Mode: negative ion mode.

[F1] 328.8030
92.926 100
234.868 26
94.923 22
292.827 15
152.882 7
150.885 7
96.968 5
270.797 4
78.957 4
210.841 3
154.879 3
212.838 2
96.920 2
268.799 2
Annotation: Likely inorganic or metal-containing ion. (p = 0.80). RT = 53 s CE 30.

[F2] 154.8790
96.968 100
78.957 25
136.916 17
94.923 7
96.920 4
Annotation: Likely inorganic or metal-containing ion. (p = 0.80) The spectrum may be mixed. RT = 53 s CE 30.

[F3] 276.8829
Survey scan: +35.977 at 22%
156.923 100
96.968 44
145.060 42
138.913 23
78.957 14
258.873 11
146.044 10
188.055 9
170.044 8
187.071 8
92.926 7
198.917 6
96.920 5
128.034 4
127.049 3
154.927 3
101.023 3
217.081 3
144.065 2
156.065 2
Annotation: Likely inorganic or metal-containing ion. (p = 0.80). RT = 57 s CE 30.

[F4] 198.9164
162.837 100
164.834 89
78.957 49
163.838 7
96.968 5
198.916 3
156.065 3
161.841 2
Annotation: Likely inorganic or metal-containing ion. (p = 0.80). RT = 58 s CE 30.

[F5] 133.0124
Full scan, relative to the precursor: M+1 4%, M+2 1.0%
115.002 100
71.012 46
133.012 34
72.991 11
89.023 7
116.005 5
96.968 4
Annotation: Losses from the precursor: H2O to 115.002, C2H4O2 to 72.991. No formula scored well. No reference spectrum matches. RT = 59 s CE 30.

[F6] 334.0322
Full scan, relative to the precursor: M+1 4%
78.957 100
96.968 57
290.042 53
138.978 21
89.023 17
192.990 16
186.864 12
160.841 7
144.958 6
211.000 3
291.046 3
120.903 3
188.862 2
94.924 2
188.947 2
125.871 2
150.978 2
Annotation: Losses from the precursor: CO2 to 290.042. Tentatively nicotinate mononucleotide, O=C([O-])c1ccc[n+](C2OC(COP(=O)(O)O)C(O)C2O)c1 (C11H14NO9P, [M-H]-). Some main peaks are unassigned, so the spectrum may be mixed. RT = 90 s CE 30.

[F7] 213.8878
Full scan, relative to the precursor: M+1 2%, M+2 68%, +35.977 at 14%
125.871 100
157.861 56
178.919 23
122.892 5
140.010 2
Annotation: Likely inorganic or metal-containing ion. (p = 0.80). RT = 92 s CE 30.

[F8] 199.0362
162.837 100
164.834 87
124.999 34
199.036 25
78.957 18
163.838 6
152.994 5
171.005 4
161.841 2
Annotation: Likely inorganic or metal-containing ion. A better scan would help confirm this. (p = 0.68) The spectrum may be mixed. RT = 93 s CE 30.

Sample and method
Species: Homo sapiens
Study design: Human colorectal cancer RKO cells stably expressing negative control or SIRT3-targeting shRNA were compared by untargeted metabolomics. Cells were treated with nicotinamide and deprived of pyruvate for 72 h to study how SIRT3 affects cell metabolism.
Run details: strain: RKO; time: 72 h pyruvate deprivation; genotype: SIRT3 knockdown (shSIRT3); treatment: nicotinamide 10 mM for 6 h, then pyruvate deprivation; method: negative mode, HSS T3 reversed phase; material: colorectal cancer cells
Study: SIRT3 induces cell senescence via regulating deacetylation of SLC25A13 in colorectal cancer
